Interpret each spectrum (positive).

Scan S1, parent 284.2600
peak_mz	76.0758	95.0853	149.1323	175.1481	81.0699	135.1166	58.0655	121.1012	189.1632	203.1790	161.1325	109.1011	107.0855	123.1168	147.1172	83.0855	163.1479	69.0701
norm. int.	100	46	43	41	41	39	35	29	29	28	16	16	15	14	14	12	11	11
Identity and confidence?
By mass alone: 123.1168 C9H15+, 109.1011 C8H13+, 95.0853 C7H11+, 83.0855 C6H11+, 81.0699 C6H9+, 76.0758 C3H10NO+, 69.0701 C5H9+, 58.0655 C3H8N+. Formula: undetermined. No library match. RT 6.3 min.

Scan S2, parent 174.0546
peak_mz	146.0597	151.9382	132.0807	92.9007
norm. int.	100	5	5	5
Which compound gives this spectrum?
Best ion formula, uncertain: C10H8NO2+. This spectrum alone may not be enough to confirm it. Confidence 0.82. RT 6.6 min.
Ranked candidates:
(2-oxo-2,3-dihydro-1H-indol-3-yl)acetic acid, O=C(O)CC1C(O)=Nc2ccccc21 as [M+H-H2O]+, p=13%
N-Phenylmaleimide, O=C1C=CC(=O)N1c1ccccc1 as [M+H]+, p=6%
2-quinolinecarboxylic acid, O=C(O)c1ccc2ccccc2n1 as [M+H]+, p=3%
none of these, p=78%
Peak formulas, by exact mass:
146.0597: C9H8NO+ (loss of CO)

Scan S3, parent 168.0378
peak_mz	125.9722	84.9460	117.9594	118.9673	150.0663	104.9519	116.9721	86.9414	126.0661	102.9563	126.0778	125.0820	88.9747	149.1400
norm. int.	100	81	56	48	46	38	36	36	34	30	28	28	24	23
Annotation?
Formula: undetermined. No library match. RT 10.6 min.

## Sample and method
Sample origin: Rattus
Acquired on: Q Exactive
Preparation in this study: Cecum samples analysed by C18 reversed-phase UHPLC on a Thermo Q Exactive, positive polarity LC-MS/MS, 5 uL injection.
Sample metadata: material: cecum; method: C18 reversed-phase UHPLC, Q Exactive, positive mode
Project: SEED - Rat Cecum
Accession: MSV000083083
